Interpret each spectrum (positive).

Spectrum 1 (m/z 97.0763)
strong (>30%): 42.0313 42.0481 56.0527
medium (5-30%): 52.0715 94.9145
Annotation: The ion is C5H9N2+. A better scan would help confirm this. Much of the strong signal is not assigned to this ion. tR 692 s.

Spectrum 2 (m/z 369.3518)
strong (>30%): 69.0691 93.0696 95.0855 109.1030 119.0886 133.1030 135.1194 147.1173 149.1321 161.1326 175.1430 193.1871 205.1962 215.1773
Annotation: The ion is C27H45+. Much of the strong signal is not assigned to this ion. tR 730 s.

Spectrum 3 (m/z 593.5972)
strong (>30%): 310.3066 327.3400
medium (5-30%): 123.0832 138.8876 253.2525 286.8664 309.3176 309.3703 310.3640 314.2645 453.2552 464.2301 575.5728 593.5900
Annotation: Ion formula probably C38H77N2O2+. Much of the strong signal is not assigned to this ion. tR 738 s.

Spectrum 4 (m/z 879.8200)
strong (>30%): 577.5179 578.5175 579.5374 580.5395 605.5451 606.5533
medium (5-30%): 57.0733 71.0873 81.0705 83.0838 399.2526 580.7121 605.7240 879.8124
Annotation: Ion formula probably C55H108NO6+. The selected precursor is its M+1 isotope peak. (p = 0.61). tR 685 s.

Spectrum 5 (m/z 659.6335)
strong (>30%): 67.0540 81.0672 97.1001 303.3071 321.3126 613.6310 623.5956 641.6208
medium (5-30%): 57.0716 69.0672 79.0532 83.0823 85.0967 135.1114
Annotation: Ion formula probably C44H83O3+. tR 742 s.

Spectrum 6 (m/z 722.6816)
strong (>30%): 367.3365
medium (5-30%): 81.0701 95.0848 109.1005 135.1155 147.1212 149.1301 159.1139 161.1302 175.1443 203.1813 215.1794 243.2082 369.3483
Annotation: The ion is C49H88NO2+. A better scan would help confirm this. tR 689 s.

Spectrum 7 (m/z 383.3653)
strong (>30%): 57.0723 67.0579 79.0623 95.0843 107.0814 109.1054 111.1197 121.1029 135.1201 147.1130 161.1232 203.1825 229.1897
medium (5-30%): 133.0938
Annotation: Ion formula probably C23H47N2O2+. This spectrum alone may not be enough to confirm it. Much of the strong signal is not assigned to this ion. tR 716 s.

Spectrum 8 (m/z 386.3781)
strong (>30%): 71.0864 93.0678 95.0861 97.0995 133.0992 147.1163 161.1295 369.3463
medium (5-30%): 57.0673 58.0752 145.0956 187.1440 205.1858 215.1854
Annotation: The ion is C27H48N+. Much of the strong signal is not assigned to this ion. tR 709 s.

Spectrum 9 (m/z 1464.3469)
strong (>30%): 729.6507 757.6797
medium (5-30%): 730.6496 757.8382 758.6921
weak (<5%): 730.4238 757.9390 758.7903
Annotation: Ion formula probably C100H176NaO4+. Another ion of the same compound would help confirm this. Much of the strong signal is not assigned to this ion. tR 721 s.

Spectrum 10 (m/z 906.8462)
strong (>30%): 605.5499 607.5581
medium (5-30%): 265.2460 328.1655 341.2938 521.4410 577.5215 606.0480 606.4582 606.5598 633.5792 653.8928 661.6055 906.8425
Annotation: Likely formula C57H108O6 ([M+NH4]+, ion C57H112NO6+). tR 702 s.

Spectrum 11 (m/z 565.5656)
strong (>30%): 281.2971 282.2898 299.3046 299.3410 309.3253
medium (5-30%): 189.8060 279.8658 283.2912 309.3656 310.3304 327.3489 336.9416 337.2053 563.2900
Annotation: Ion formula probably C36H73N2O2+. (p = 0.65). tR 700 s.
Assigned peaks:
- 299.3046 = C18H39N2O+
- 299.3410 = C19H43N2+
- 309.3253 = C20H41N2+
Structure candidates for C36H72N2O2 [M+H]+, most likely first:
- 0.13 N-[2-(hexadecanoylamino)ethyl]octadecanamide, CCCCCCCCCCCCCCCCCC(=O)NCCNC(=O)CCCCCCCCCCCCCCC
- 0.87 other

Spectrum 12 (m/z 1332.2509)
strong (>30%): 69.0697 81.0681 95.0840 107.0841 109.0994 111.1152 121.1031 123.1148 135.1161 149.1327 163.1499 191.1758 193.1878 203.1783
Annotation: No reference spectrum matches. No confident formula. By mass alone: 135.1161 C10H15+, 69.0697 C5H9+. tR 733 s.

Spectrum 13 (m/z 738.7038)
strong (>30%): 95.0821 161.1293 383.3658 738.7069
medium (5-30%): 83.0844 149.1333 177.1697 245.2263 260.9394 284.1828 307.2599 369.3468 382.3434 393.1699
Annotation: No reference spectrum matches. No confident formula. By mass alone: 83.0844 C6H11+. tR 715 s.

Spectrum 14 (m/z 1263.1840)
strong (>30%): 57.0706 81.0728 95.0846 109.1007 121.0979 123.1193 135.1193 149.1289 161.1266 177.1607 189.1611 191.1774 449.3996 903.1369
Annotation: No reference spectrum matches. No confident formula. By mass alone: 109.1007 C8H13+, 95.0846 C7H11+. tR 730 s.

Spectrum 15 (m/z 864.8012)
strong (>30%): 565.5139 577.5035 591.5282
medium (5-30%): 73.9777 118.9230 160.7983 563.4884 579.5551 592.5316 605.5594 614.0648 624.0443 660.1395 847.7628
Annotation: The ion is C54H106NO6+. tR 673 s.

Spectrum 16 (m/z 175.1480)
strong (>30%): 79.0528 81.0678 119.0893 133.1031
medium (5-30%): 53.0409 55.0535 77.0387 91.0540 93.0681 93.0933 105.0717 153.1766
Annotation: Ion formula probably C13H19+. A better scan would help confirm this. Much of the strong signal is not assigned to this ion. tR 712 s.

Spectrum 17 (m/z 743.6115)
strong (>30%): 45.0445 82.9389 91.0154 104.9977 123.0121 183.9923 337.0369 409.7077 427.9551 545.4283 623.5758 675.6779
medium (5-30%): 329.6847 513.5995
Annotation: Ion formula probably C49H84KO2+. Another ion of the same compound would help confirm this. Much of the strong signal is not assigned to this ion. tR 690 s.

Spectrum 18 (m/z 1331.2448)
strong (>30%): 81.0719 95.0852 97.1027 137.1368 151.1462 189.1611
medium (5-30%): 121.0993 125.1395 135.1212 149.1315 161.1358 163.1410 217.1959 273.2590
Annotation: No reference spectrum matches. No confident formula. By mass alone: 149.1315 C11H17+, 95.0852 C7H11+. tR 733 s.

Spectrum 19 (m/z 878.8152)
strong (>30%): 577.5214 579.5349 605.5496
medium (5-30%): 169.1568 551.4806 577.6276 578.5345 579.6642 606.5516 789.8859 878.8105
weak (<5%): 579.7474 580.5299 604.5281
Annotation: The ion is C55H108NO6+. A better scan would help confirm this. (p = 0.98). tR 679 s.
Assigned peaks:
- 577.6276 = C40H81O+
- 579.5349 = C37H71O4+
- 580.5299 = C36H70NO4+
- 605.5496 = C39H73O4+
- 878.8105 = C55H108NO6+ precursor

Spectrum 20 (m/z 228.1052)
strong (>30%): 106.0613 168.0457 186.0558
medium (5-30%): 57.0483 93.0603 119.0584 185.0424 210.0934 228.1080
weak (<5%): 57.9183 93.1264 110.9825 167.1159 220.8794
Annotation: The ion is C11H18NO2S+. A better scan would help confirm this. Much of the strong signal is not assigned to this ion. tR 724 s.

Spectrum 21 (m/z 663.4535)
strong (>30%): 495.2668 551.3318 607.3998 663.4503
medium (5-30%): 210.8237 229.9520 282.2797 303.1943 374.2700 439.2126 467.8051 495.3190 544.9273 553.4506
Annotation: The ion is C42H64O4P+. A better scan would help confirm this. tR 732 s.

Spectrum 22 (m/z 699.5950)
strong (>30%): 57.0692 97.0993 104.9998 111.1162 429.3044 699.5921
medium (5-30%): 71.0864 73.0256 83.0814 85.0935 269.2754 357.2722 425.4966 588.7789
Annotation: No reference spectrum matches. No confident formula. By mass alone: 111.1162 C8H15+, 57.0692 C4H9+. tR 738 s.

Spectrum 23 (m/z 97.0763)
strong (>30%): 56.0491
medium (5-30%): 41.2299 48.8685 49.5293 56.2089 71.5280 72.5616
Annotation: The ion is C5H9N2+. A better scan would help confirm this. (p = 0.94). tR 673 s.
Assigned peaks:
- 56.0491 = C3H6N+ (C2H3N lost)

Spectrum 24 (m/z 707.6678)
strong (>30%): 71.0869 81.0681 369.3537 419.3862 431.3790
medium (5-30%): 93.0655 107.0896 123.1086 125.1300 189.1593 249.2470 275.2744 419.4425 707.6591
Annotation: Ion formula probably C49H87O2+. A better scan would help confirm this. Much of the strong signal is not assigned to this ion. tR 709 s.

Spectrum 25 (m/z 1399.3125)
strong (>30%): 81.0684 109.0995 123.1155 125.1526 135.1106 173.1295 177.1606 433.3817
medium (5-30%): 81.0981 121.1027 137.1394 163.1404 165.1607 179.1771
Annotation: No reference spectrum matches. No confident formula. By mass alone: 123.1155 C9H15+. tR 736 s.

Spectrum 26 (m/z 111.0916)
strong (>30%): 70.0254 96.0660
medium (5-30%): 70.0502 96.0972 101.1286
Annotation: The ion is C6H11N2+. Much of the strong signal is not assigned to this ion. tR 707 s.

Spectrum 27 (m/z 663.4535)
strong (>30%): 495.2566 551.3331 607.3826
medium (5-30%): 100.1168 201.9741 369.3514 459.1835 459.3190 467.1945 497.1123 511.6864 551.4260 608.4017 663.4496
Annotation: The ion is C42H64O4P+. Much of the strong signal is not assigned to this ion. tR 707 s.

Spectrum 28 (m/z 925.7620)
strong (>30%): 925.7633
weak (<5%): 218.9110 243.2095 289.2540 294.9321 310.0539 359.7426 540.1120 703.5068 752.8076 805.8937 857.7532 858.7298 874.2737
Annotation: Ion formula probably C57H106KO6+. Another ion of the same compound would help confirm this. tR 681 s.

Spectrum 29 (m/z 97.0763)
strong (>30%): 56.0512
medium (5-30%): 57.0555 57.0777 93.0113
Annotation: Ion formula probably C5H9N2+. Much of the strong signal is not assigned to this ion. tR 744 s.

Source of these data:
Preparation in this study: Urine frozen at -80 C; analysed by Q-TOF LC-MS/MS in positive mode; pooled group samples injected at two volumes.
Run details: method: Q-TOF LC-MS/MS positive mode; run type: pooled QC
Dataset: Metabolomics Workbench ST000329 - GNPS - Minimal change disease and focal segmental sclerosis in urine
